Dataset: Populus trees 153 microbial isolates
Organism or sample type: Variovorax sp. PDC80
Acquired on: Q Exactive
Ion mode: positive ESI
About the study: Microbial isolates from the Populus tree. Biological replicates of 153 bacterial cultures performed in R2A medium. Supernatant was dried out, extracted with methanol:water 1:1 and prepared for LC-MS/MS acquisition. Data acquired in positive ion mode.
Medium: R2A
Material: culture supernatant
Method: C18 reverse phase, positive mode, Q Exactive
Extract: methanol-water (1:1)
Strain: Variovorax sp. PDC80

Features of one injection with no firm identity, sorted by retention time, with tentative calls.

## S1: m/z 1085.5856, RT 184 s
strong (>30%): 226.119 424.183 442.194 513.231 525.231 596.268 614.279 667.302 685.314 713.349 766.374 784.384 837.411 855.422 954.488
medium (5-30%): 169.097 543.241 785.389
By mass alone: 169.097 C8H13N2O2+. Formula: undetermined. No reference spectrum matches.

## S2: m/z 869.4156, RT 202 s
strong (>30%): 284.140 [C16H18N3O2+] 359.172 396.225 398.167 511.251
medium (5-30%): 213.087 [C9H13N2O4+] 228.134 [C10H18N3O3+] 256.145 [C15H18N3O+] 262.119 [C13H16N3O3+] 266.114 [C12H16N3O4+] 283.140 [C12H19N4O4+] 284.124 [C12H18N3O5+] 381.141 466.230 472.256 483.257 494.225 512.254
Likely formula C40H56N10O12 ([M+H]+, ion C40H57N10O12+). Class: Polypeptides. Confidence 0.82.

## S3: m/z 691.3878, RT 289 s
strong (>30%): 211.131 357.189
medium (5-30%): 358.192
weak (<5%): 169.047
Formula: undetermined. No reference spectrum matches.

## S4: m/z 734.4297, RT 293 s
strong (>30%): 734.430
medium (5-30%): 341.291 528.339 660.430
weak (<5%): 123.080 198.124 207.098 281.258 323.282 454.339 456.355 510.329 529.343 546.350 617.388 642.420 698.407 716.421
Neutral losses: H2O to 716.421, C2H2O3 to 660.430. Formula: undetermined. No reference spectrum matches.

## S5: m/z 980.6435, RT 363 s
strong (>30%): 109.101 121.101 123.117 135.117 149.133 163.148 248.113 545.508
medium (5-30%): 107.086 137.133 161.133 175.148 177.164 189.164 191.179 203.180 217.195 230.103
By mass alone: 163.148 C12H19+, 161.133 C12H17+, 149.133 C11H17+, 137.133 C10H17+, 135.117 C10H15+, 123.117 C9H15+, 121.101 C9H13+, 109.101 C8H13+, 107.086 C8H11+. Formula: undetermined. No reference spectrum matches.

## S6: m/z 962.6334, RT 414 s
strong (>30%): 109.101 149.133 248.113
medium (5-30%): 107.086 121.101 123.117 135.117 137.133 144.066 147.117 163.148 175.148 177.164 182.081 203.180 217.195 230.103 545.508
By mass alone: 163.148 C12H19+, 149.133 C11H17+, 147.117 C11H15+, 144.066 C6H10NO3+, 137.133 C10H17+, 135.117 C10H15+, 123.117 C9H15+, 121.101 C9H13+, 109.101 C8H13+, 107.086 C8H11+. Formula: undetermined. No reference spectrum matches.

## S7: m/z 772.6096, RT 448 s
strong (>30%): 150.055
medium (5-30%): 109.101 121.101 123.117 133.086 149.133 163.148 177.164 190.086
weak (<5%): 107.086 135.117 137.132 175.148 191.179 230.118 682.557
By mass alone: 163.148 C12H19+, 149.133 C11H17+, 133.086 C6H13O3+, 123.117 C9H15+, 121.101 C9H13+, 109.101 C8H13+. Formula: undetermined. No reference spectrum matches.

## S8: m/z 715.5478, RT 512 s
strong (>30%): 118.123 [C6H16NO+] 153.128 [C10H17O+] 212.165 [C12H22NO2+] 240.160 [C13H22NO3+] 321.254 [C19H33N2O2+]
medium (5-30%): 123.081 [C8H11O+] 135.117 [C10H15+] 164.008 169.134 [C9H17N2O+] 171.138 [C10H19O2+] 241.163 258.170 [C13H24NO4+] 322.258 339.264 [C19H35N2O3+] 491.384 509.395 [C29H53N2O5+] 679.527 [C39H71N2O7+ (loss of 2 H2O)] 680.530
Likely formula C39H74N2O9 ([M+H]+, ion C39H75N2O9+). Confidence 0.90.
